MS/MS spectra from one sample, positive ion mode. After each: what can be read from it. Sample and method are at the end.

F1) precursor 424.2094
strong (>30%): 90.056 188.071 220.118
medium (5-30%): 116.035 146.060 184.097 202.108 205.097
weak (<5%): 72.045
By mass alone: 116.035 C4H6NO3+, 90.056 C3H8NO2+. Retention 259 s.

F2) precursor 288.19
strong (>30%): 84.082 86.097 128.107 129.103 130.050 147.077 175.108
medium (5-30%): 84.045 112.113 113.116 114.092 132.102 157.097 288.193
By mass alone: 112.113 C7H14N+, 86.097 C5H12N+, 84.082 C5H10N+, 84.045 C4H6NO+. Retention 267 s.

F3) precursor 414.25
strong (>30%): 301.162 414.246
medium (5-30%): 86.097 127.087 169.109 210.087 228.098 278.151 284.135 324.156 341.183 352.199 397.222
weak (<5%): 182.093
By mass alone: 86.097 C5H12N+. Retention 268 s.

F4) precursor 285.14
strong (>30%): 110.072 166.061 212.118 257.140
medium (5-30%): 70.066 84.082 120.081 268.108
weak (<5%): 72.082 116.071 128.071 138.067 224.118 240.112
By mass alone: 84.082 C5H10N+, 70.066 C4H8N+. Retention 269 s.

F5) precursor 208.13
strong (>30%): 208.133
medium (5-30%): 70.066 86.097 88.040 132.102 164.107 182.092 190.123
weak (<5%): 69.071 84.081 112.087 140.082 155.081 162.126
By mass alone: 88.040 C3H6NO2+, 86.097 C5H12N+, 84.081 C5H10N+, 70.066 C4H8N+, 69.071 C5H9+. Retention 299 s.

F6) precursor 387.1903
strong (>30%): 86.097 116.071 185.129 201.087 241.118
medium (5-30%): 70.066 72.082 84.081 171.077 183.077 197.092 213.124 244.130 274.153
By mass alone: 116.071 C5H10NO2+, 86.097 C5H12N+, 84.081 C5H10N+, 72.082 C4H10N+, 70.066 C4H8N+. Retention 299 s.

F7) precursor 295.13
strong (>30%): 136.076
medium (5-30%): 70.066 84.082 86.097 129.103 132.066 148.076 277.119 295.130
By mass alone: 132.066 C5H10NO3+, 86.097 C5H12N+, 84.082 C5H10N+, 70.066 C4H8N+. Retention 309 s.

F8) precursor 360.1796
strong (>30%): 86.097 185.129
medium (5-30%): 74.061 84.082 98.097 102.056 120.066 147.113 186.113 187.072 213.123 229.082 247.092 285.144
By mass alone: 102.056 C4H8NO2+, 98.097 C6H12N+, 86.097 C5H12N+, 84.082 C5H10N+, 74.061 C3H8NO+. Retention 310 s.

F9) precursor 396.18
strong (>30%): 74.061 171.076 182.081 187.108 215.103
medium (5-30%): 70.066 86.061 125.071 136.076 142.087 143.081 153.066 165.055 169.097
By mass alone: 86.061 C4H8NO+, 74.061 C3H8NO+, 70.066 C4H8N+. Retention 313 s.

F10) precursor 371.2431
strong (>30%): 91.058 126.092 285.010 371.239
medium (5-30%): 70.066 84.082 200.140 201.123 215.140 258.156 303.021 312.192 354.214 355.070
By mass alone: 84.082 C5H10N+, 70.066 C4H8N+. Retention 313 s.

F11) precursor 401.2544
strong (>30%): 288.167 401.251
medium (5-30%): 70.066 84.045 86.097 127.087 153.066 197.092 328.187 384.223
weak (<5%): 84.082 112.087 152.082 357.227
By mass alone: 86.097 C5H12N+, 84.082 C5H10N+, 84.045 C4H6NO+, 70.066 C4H8N+. Retention 319 s.

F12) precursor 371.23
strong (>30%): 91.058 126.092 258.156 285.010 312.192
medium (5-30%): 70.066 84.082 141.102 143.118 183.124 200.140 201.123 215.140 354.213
Reads as metal adduct ion. (p = 0.57). Retention 319 s.

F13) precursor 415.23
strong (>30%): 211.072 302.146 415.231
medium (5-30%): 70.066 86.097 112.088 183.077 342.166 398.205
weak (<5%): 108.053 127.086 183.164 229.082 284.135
By mass alone: 86.097 C5H12N+, 70.066 C4H8N+. Retention 328 s.

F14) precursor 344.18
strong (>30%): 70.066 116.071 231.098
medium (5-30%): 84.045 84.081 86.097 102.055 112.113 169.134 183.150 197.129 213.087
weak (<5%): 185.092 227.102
By mass alone: 116.071 C5H10NO2+, 112.113 C7H14N+, 102.055 C4H8NO2+, 86.097 C5H12N+, 84.081 C5H10N+, 84.045 C4H6NO+, 70.066 C4H8N+. Retention 342 s.

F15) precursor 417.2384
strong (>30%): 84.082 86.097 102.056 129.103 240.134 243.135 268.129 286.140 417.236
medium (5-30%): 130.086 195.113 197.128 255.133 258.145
By mass alone: 102.056 C4H8NO2+, 86.097 C5H12N+, 84.082 C5H10N+. Retention 355 s.

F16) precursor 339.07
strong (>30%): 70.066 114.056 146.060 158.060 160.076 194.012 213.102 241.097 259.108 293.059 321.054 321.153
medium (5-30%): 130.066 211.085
By mass alone: 130.066 C9H8N+, 114.056 C5H8NO2+, 70.066 C4H8N+. Retention 364 s.

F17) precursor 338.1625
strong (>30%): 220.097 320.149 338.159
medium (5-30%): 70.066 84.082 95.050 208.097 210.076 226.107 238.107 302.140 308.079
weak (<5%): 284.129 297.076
By mass alone: 84.082 C5H10N+, 70.066 C4H8N+. Retention 365 s.

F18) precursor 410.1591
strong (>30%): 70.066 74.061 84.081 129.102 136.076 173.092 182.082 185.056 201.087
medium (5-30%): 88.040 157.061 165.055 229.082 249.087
By mass alone: 88.040 C3H6NO2+, 84.081 C5H10N+, 74.061 C3H8NO+, 70.066 C4H8N+. Retention 367 s.

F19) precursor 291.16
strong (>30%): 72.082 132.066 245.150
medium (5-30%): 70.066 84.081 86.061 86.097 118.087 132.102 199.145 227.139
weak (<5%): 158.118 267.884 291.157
By mass alone: 118.087 C5H12NO2+, 86.097 C5H12N+, 86.061 C4H8NO+, 84.081 C5H10N+, 72.082 C4H10N+, 70.066 C4H8N+. Retention 367 s.

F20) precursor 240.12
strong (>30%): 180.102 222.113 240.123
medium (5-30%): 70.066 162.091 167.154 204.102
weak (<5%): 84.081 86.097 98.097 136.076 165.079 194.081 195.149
By mass alone: 84.081 C5H10N+, 70.066 C4H8N+. Retention 370 s.

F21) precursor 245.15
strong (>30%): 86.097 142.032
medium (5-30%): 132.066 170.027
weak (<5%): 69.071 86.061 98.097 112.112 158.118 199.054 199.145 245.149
By mass alone: 132.066 C5H10NO3+, 86.097 C5H12N+. Retention 374 s.

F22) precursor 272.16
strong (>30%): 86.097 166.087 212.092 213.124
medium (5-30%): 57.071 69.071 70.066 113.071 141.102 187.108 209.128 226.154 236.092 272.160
By mass alone: 113.071 C5H9N2O+, 86.097 C5H12N+, 70.066 C4H8N+, 69.071 C5H9+, 57.071 C4H9+. Retention 383 s.

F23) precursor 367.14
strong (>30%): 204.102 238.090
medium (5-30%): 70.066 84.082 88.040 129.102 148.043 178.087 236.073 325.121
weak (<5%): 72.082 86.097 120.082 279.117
By mass alone: 88.040 C3H6NO2+, 84.082 C5H10N+, 70.066 C4H8N+. Retention 397 s.

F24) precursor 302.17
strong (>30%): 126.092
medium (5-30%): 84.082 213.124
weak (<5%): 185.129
By mass alone: 84.082 C5H10N+. Retention 400 s.

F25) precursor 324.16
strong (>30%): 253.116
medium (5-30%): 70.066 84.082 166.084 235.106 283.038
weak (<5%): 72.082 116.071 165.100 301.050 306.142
By mass alone: 84.082 C5H10N+, 70.066 C4H8N+. Retention 400 s.

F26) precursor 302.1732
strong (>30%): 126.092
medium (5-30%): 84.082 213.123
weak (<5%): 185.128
By mass alone: 84.082 C5H10N+. Retention 401 s.

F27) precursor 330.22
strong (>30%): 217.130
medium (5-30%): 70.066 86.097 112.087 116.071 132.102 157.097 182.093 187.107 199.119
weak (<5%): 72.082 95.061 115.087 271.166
By mass alone: 116.071 C5H10NO2+, 86.097 C5H12N+, 70.066 C4H8N+. Retention 401 s.

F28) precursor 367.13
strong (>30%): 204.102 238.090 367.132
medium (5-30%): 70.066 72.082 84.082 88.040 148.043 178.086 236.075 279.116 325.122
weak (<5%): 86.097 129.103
By mass alone: 88.040 C3H6NO2+, 84.082 C5H10N+, 72.082 C4H10N+, 70.066 C4H8N+. Retention 403 s.

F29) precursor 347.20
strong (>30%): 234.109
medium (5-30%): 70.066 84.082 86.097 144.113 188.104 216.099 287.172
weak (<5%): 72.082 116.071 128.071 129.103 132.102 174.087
By mass alone: 86.097 C5H12N+, 84.082 C5H10N+, 70.066 C4H8N+. Retention 415 s.

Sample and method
Source: Streptomyces coelicolor
Mass spectrometer: Diones UltiMate 3000
Preparation in this study: Crude extracts of Streptomyces coelicolor analysed by UPLC-MS/MS on a Dionex UltiMate 3000 system.
Study: Streptomyces data August 2019
Repository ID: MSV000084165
